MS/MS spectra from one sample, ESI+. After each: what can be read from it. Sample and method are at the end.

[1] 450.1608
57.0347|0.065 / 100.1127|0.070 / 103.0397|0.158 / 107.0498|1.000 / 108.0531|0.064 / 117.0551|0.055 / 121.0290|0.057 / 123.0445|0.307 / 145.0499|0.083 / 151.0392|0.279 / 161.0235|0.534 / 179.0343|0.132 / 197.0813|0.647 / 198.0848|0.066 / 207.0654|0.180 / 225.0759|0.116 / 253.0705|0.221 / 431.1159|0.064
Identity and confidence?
Ion C18H28NO12+, likely [M+NH4]+ of C18H24O12; structure open. tR 124 s.
Peaks: m/z 57.0347 C3H5O+ | m/z 103.0397 C4H7O3+ | m/z 107.0498 C7H7O+ | m/z 117.0551 C5H9O3+ | m/z 121.0290 C7H5O2+ | m/z 123.0445 C7H7O2+ | m/z 145.0499 C6H9O4+ | m/z 151.0392 C8H7O3+ | m/z 161.0235 C9H5O3+ | m/z 179.0343 C9H7O4+ | m/z 197.0813 C10H13O4+ | m/z 207.0654 C11H11O4+ | m/z 225.0759 C11H13O5+ | m/z 253.0705 C12H13O6+

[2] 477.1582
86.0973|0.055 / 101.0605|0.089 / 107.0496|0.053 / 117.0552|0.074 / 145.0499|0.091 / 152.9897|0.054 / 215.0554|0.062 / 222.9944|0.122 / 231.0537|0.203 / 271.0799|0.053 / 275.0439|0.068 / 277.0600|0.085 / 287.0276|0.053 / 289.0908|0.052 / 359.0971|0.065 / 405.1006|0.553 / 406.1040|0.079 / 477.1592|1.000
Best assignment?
Low-mass fragments fit 117.0552 C5H9O3+, 101.0605 C5H9O2+, 86.0973 C5H12N+. tR 124 s.

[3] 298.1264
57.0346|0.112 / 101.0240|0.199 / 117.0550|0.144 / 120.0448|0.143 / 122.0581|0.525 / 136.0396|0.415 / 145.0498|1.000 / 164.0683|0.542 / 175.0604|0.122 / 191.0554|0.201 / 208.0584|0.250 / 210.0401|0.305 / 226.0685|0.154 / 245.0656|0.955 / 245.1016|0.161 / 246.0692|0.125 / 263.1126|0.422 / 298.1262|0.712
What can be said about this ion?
Low-mass fragments fit 117.0550 C5H9O3+, 101.0240 C4H5O3+, 57.0346 C3H5O+. tR 124 s.

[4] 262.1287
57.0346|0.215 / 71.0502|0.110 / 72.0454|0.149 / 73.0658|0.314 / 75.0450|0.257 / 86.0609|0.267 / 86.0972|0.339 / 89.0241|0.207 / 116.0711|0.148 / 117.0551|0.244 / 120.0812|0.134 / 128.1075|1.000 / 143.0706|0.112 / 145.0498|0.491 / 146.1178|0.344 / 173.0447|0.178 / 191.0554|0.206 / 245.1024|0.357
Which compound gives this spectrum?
Ion C11H20NO6+, likely [M+H]+ of C11H19NO6; structure open. tR 124 s.
Peaks: m/z 57.0346 C3H5O+ | m/z 71.0502 C4H7O+ | m/z 72.0454 C3H6NO+ | m/z 73.0658 C4H9O+ | m/z 75.0450 C3H7O2+ | m/z 86.0609 C4H8NO+ | m/z 86.0972 C5H12N+ | m/z 89.0241 C3H5O3+ | m/z 116.0711 C5H10NO2+ | m/z 117.0551 C5H9O3+ | m/z 120.0812 C8H10N+ | m/z 128.1075 C7H14NO+ | m/z 145.0498 C6H9O4+ | m/z 146.1178 C7H16NO2+ | m/z 173.0447 C7H9O5+ loss of C4H11NO | m/z 191.0554 C7H11O6+ loss of C4H9N | m/z 245.1024 C11H17O6+ loss of NH3

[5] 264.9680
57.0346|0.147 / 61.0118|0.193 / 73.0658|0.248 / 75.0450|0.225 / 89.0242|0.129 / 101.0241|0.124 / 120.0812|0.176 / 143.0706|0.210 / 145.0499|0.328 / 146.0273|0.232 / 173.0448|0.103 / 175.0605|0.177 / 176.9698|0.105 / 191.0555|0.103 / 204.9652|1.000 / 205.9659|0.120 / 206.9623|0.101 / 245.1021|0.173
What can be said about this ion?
Low-mass fragments fit 57.0346 C3H5O+. tR 125 s.

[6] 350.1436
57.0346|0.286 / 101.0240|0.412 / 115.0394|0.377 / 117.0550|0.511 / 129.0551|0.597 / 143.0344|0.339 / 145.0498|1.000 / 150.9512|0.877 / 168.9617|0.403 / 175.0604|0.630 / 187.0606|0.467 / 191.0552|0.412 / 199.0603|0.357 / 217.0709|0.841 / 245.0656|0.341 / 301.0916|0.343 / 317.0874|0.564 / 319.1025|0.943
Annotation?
Tentative composition C14H24NO9+. This ion alone may not settle the call. tR 125 s.
Peaks: m/z 57.0346 C3H5O+ | m/z 101.0240 C4H5O3+ | m/z 115.0394 C5H7O3+ | m/z 117.0550 C5H9O3+ | m/z 129.0551 C6H9O3+ | m/z 143.0344 C6H7O4+ | m/z 145.0498 C6H9O4+ | m/z 168.9617 C2HO9+ | m/z 175.0604 C7H11O5+ | m/z 187.0606 C8H11O5+ | m/z 191.0552 C7H11O6+ | m/z 199.0603 C9H11O5+ | m/z 217.0709 C9H13O6+ | m/z 245.0656 C10H13O7+ | m/z 301.0916 C13H17O8+ loss of CH7NO | m/z 319.1025 C13H19O9+ loss of CH5N

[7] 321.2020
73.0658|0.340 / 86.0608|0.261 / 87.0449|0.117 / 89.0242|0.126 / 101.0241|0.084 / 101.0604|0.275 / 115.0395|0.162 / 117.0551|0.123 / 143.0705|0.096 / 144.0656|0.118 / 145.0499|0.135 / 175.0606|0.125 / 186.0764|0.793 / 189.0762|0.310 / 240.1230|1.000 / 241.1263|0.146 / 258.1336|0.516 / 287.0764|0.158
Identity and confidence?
Low-mass fragments fit 144.0656 C6H10NO3+, 117.0551 C5H9O3+, 115.0395 C5H7O3+, 101.0604 C5H9O2+, 101.0241 C4H5O3+, 89.0242 C3H5O3+, 87.0449 C4H7O2+, 86.0608 C4H8NO+, 73.0658 C4H9O+. Ranked ion formulas (unconfirmed): C14H29N2O6+ 0.35. tR 126 s.

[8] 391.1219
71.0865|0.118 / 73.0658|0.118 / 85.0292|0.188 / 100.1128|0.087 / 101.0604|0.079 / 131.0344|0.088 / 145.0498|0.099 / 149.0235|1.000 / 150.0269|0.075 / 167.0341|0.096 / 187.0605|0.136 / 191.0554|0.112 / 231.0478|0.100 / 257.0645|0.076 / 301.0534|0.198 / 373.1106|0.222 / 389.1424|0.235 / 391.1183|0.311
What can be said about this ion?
Ion C14H24NaO11+, likely [M+Na]+ of C14H24O11; structure open. This ion alone may not settle the call. tR 126 s.
Peaks: m/z 71.0865 C5H11+ | m/z 73.0658 C4H9O+ | m/z 85.0292 C4H5O2+ | m/z 101.0604 C5H9O2+ | m/z 131.0344 C5H7O4+ | m/z 145.0498 C6H9O4+ | m/z 149.0235 C8H5O3+ | m/z 167.0341 C8H7O4+ | m/z 187.0605 C8H11O5+ | m/z 191.0554 C7H11O6+ | m/z 231.0478 C7H12NaO7+ | m/z 257.0645 C9H14NaO7+ | m/z 301.0534 C10H14NaO9+ loss of C4H10O2 | m/z 373.1106 C14H22NaO10+ loss of H2O | m/z 391.1183 precursor

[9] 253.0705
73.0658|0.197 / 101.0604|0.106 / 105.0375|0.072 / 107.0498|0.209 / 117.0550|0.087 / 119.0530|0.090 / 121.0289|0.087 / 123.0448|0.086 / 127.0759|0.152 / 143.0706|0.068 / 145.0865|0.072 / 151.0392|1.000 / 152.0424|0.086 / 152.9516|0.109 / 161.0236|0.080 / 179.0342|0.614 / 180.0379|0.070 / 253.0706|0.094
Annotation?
Ranked ion formulas (unconfirmed): C12H13O6+ 0.75. If right, neutral C12H12O6, [M+H]+. Assuming C12H13O6+: fragment formulas: 179.0342 C9H7O4+, 161.0236 C9H5O3+, 151.0392 C8H7O3+, 123.0448 C7H7O2+, 121.0289 C7H5O2+, 117.0550 C5H9O3+, 107.0498 C7H7O+, 101.0604 C5H9O2+, 73.0658 C4H9O+. tR 126 s.

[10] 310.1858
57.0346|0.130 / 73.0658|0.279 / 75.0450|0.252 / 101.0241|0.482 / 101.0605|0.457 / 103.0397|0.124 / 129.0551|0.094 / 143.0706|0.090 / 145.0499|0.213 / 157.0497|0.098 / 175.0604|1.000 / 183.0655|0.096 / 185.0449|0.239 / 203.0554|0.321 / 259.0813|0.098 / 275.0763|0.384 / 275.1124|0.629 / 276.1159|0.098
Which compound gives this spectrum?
Low-mass fragments fit 103.0397 C4H7O3+, 101.0605 C5H9O2+, 101.0241 C4H5O3+, 75.0450 C3H7O2+, 73.0658 C4H9O+, 57.0346 C3H5O+. tR 127 s.

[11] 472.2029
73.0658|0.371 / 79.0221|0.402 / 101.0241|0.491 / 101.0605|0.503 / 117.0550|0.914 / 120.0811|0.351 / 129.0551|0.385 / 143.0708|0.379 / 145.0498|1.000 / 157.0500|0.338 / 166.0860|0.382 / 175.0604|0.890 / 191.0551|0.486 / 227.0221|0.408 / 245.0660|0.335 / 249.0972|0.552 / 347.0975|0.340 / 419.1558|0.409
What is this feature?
Low-mass fragments fit 120.0811 C8H10N+, 117.0550 C5H9O3+, 101.0605 C5H9O2+, 101.0241 C4H5O3+, 73.0658 C4H9O+. Possible markers: 120.0811 (phenylalanine immonium). tR 127 s.

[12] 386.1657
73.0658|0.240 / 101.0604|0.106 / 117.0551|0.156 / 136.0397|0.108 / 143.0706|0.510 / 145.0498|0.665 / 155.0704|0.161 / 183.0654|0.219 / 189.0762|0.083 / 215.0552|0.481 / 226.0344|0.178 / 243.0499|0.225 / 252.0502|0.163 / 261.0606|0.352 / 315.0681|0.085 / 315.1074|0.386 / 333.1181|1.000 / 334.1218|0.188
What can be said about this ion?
Ion C14H28NO11+, likely [M+NH4]+ of C14H24O11; structure open. tR 127 s.
Peaks: m/z 73.0658 C4H9O+ | m/z 101.0604 C5H9O2+ | m/z 117.0551 C5H9O3+ | m/z 145.0498 C6H9O4+ | m/z 155.0704 C8H11O3+ | m/z 183.0654 C9H11O4+ | m/z 189.0762 C8H13O5+ | m/z 315.1074 C14H19O8+ loss of H9NO3 | m/z 333.1181 C14H21O9+ loss of 2 H2O + NH3

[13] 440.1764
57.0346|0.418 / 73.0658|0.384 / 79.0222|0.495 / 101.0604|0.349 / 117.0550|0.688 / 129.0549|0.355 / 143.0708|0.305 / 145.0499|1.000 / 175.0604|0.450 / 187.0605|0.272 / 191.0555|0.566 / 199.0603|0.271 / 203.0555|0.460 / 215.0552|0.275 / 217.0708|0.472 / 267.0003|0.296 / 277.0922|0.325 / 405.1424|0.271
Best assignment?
Losses from the precursor: H2O + NH3 to 405.1424. Low-mass fragments fit 117.0550 C5H9O3+, 101.0604 C5H9O2+, 73.0658 C4H9O+, 57.0346 C3H5O+. tR 127 s.

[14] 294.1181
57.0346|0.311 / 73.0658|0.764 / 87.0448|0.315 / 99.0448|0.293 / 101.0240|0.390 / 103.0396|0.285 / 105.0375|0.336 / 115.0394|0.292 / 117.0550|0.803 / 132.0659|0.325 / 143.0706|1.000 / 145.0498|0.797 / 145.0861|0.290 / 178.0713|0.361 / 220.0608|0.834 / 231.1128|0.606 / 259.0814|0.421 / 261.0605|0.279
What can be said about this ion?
Tentative composition C11H20NO8+. tR 127 s.
Peaks: m/z 57.0346 C3H5O+ | m/z 73.0658 C4H9O+ | m/z 87.0448 C4H7O2+ | m/z 99.0448 C5H7O2+ | m/z 101.0240 C4H5O3+ | m/z 103.0396 C4H7O3+ | m/z 115.0394 C5H7O3+ | m/z 117.0550 C5H9O3+ | m/z 145.0498 C6H9O4+ | m/z 145.0861 C7H13O3+ | m/z 178.0713 C6H12NO5+ | m/z 259.0814 C11H15O7+ loss of H2O + NH3

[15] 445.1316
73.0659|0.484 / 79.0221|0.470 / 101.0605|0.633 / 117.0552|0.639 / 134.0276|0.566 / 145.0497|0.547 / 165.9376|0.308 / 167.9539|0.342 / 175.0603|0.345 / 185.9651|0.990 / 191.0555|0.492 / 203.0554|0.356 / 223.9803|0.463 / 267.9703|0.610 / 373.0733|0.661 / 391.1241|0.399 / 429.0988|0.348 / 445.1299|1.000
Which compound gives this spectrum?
Ranked ion formulas (unconfirmed): C19H26KN4O4S+ 0.69. If right, neutral C19H26N4O4S, [M+K]+. Assuming C19H26KN4O4S+: main product ions: 429.0988 C18H22KN4O4S+, 373.0733 C15H18KN4O3S+, 203.0554 C4H12KN4O3+, 165.9376 C4HKNO2S+, 134.0276 C4H8NO2S+, 117.0552 C5H9O3+, 101.0605 C5H9O2+, 79.0221 C2H7OS+, 73.0659 C4H9O+. tR 127 s.

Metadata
Species: Fusarium fujikuroi
MS platform: Q Exactive
Material: culture extract
Treatment: conditioned medium of R. solanacearum ΔrmyA mutant (no ralsolamycin)
Medium: high-nitrogen ICI medium (60 mM NH4NO3)
Study: Fusarium
